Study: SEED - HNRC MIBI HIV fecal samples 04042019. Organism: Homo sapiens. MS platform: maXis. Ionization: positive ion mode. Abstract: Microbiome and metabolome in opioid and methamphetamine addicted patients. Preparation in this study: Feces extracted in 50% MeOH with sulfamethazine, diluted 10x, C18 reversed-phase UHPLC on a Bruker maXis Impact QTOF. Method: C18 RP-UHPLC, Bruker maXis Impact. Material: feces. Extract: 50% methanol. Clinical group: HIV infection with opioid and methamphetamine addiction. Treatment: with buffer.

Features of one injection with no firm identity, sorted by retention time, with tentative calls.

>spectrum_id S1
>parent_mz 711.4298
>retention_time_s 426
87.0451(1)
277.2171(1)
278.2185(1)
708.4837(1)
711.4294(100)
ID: Ion formula probably C36H64NaO12+. This ion alone may not settle the call. Confidence 0.70.
Peak assignments: 87.0451 = C4H7O2+; 277.2171 = C18H29O2+; 711.4294 = C36H64NaO12+ (precursor)

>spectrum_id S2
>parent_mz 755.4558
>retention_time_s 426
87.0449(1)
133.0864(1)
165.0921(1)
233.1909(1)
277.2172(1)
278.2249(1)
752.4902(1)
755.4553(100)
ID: Ion C38H68NaO13+, likely [M+Na]+ of C38H68O13; structure open. This ion alone may not settle the call. Confidence 0.88.
Peak assignments: 87.0449 = C4H7O2+; 133.0864 = C6H13O3+; 165.0921 = C10H13O2+; 233.1909 = C16H25O+; 277.2172 = C18H29O2+; 278.2249 = C18H30O2+•; 755.4553 = C38H68NaO13+ (precursor)

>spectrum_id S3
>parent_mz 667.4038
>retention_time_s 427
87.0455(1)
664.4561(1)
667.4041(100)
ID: Composition C34H60NaO11+; not identified further. This ion alone may not settle the call.

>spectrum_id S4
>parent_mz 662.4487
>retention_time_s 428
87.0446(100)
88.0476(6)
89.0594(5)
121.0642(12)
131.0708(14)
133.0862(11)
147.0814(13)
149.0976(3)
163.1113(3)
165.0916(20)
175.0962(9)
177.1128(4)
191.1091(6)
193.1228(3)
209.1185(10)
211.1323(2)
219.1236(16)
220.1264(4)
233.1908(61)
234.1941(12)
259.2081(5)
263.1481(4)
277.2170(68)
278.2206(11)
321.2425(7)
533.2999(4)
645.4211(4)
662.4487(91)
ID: Tentatively CCCCCCCCc1ccc(OCCOCCOCCOCCOCCOCCOCCOCCOCCOC(C)=O)cc1 or a related isomer (C34H60O11, [M+NH4]+). Confidence 0.52.
Possible structures for C34H60O11 [M+NH4]+ (probability): 0.22 CCCCCCCCc1ccc(OCCOCCOCCOCCOCCOCCOCCOCCOCCOC(C)=O)cc1; 0.06 CC(=O)OCCOCCOCCOCCOCCOCCOCCOCCOCCOc1ccc(C(C)(C)CC(C)(C)C)cc1 (in silico); 0.72 none of these
Peak assignments: 87.0446 = C4H7O2+; 89.0594 = C4H9O2+; 121.0642 = C8H9O+; 131.0708 = C6H11O3+; 133.0862 = C6H13O3+; 147.0814 = C10H11O+; 165.0916 = C10H13O2+; 175.0962 = C8H15O4+; 209.1185 = C12H17O3+; 219.1236 = C10H19O5+; 233.1908 = C16H25O+; 277.2170 = C18H29O2+; 321.2425 = C20H33O3+; 645.4211 = C34H61O11+ (loss of NH3); 662.4487 = C34H64NO11+ (precursor)

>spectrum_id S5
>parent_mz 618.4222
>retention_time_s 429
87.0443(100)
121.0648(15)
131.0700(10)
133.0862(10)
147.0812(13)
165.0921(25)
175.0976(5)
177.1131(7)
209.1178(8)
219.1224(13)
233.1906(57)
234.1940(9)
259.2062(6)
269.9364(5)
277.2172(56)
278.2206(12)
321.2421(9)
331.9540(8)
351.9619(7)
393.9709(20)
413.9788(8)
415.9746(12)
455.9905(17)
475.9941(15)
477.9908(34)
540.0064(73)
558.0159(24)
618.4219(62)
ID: Tentatively CCCCCCCCc1ccc(OCCOCCOCCOCCOCCOCCOCCOCCOC(C)=O)cc1 or a related isomer (C32H56O10, [M+NH4]+). Confidence 0.51.
Possible structures for C32H56O10 [M+NH4]+ (probability): 0.28 CCCCCCCCc1ccc(OCCOCCOCCOCCOCCOCCOCCOCCOC(C)=O)cc1; 0.11 CC(=O)OCCOCCOCCOCCOCCOCCOCCOCCOc1ccc(C(C)(C)CC(C)(C)C)cc1 (in silico); 0.61 none of these
Peak assignments: 87.0443 = C4H7O2+; 121.0648 = C8H9O+; 131.0700 = C6H11O3+; 133.0862 = C6H13O3+; 147.0812 = C10H11O+; 165.0921 = C10H13O2+; 175.0976 = C8H15O4+; 177.1131 = C8H17O4+; 209.1178 = C12H17O3+; 219.1224 = C10H19O5+; 233.1906 = C16H25O+; 259.2062 = C18H27O+; 277.2172 = C18H29O2+; 321.2421 = C20H33O3+; 618.4219 = C32H60NO10+ (precursor)

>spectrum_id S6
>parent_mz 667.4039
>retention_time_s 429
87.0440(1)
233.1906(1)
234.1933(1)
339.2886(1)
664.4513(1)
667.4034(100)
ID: Composition C34H60NaO11+; not identified further. This ion alone may not settle the call. Confidence 0.97.
Peak assignments: 87.0440 = C4H7O2+; 233.1906 = C16H25O+; 667.4034 = C34H60NaO11+ (precursor)

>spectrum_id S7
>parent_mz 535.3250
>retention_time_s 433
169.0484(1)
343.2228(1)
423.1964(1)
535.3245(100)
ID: Composition C28H48NaO8+; not identified further. A better scan would help confirm this.

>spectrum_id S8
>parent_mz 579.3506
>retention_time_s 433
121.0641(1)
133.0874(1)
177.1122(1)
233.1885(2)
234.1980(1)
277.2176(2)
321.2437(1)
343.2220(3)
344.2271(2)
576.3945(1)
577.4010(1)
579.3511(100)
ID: Composition C30H52NaO9+; not identified further. This ion alone may not settle the call.

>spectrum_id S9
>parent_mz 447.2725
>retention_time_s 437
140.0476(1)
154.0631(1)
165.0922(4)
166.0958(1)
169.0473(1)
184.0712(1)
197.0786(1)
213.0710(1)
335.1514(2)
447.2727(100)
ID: Ion C24H40NaO6+, likely [M+Na]+ of C24H40O6; structure open. Confidence 0.76.
Possible structures for C24H40O6 [M+Na]+ (probability): 0.16 CC(=O)OCCOCCOCCOCCOc1ccc(C(C)(C)CC(C)(C)C)cc1 (in silico); 0.84 none of these
Peak assignments: 140.0476 = C7H8O3+•; 154.0631 = C8H10O3+•; 165.0922 = C10H13O2+; 169.0473 = C6H10NaO4+; 197.0786 = C8H14NaO4+; 447.2727 = C24H40NaO6+ (precursor)

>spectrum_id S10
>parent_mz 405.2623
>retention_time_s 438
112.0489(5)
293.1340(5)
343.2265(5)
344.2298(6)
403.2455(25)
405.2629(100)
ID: Ion formula probably C22H38NaO5+. A better scan would help confirm this.

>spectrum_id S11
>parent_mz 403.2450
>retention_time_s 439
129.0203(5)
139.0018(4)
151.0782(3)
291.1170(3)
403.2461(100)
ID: Ion formula probably C22H36NaO5+. A better scan would help confirm this.

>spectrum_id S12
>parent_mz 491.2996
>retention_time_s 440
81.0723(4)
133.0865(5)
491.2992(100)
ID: Ion formula probably C26H44NaO7+. A better scan would help confirm this. Confidence 0.69.
Possible structures for C26H44O7 [M+Na]+ (probability): 0.05 simplexin B, CCCC(=O)OC1(C)CCC(O)C(C)(O)CC2OC1C1C(C(C)C)CCC(C)(OC(C)=O)C21; 0.05 pachycladin A, CCCC(=O)OC1(C)CCC(C(C)C)C2C3OC(CC(C)(O)C(O)CCC3(C)OC(C)=O)C21; 0.05 CCCC(=O)OC1(C)CCC(OC(C)=O)C(C)(O)CC2OC1C1C(C(C)C)CCC(C)(O)C21; 0.85 none of these

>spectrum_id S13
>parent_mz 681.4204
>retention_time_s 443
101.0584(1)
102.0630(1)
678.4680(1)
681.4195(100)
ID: Composition C35H62NaO11+; not identified further. This ion alone may not settle the call.

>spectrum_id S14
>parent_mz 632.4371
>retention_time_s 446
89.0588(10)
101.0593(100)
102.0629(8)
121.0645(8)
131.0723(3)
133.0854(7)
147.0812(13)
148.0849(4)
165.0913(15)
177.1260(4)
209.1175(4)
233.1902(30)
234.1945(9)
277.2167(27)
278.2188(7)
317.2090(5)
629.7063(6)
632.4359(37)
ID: Tentatively CCCCCCCCc1ccc(OCCOCCOCCOCCOCCOCCOCCOCCC(=O)OCC)cc1 or a related isomer (C33H58O10, [M+NH4]+). Confidence 0.51.
Possible structures for C33H58O10 [M+NH4]+ (probability): 0.08 CCC(=O)OCCOCCOCCOCCOCCOCCOCCOCCOc1ccc(C(C)(C)CC(C)(C)C)cc1 (in silico); 0.03 CCCCCCCCc1ccc(OCCOCCOCCOCCOCCOCCOCCOCCC(=O)OCC)cc1; 0.89 none of these
Peak assignments: 101.0593 = C5H9O2+; 121.0645 = C8H9O+; 133.0854 = C6H13O3+; 147.0812 = C10H11O+; 165.0913 = C10H13O2+; 233.1902 = C16H25O+; 277.2167 = C18H29O2+; 632.4359 = C33H62NO10+ (precursor)

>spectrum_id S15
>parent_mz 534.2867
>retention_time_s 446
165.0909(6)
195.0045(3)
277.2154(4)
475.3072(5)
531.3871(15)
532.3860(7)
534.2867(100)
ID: Ion formula probably C27H45NNaO6S+. A better scan would help confirm this.

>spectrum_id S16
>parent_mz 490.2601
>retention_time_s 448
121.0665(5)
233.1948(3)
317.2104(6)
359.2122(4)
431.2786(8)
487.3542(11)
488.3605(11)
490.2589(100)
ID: Ion formula probably C25H41NNaO5S+. This ion alone may not settle the call.

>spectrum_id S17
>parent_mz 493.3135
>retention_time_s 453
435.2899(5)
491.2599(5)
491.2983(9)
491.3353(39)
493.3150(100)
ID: Ion formula probably C26H46NaO7+. This ion alone may not settle the call.

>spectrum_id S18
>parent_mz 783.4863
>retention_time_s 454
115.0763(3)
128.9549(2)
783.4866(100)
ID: Ion C40H72NaO13+, likely [M+Na]+ of C40H72O13; structure open. This ion alone may not settle the call. Confidence 0.89.
Peak assignments: 115.0763 = C6H11O2+; 783.4866 = C40H72NaO13+ (precursor)

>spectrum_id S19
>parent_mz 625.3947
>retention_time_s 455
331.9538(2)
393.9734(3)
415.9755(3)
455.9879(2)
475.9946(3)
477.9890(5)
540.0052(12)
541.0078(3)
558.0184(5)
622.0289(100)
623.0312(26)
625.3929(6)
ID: Ion formula probably C34H57O10+. This spectrum alone may not be enough to confirm it. Much of the strong signal is not assigned to this ion.
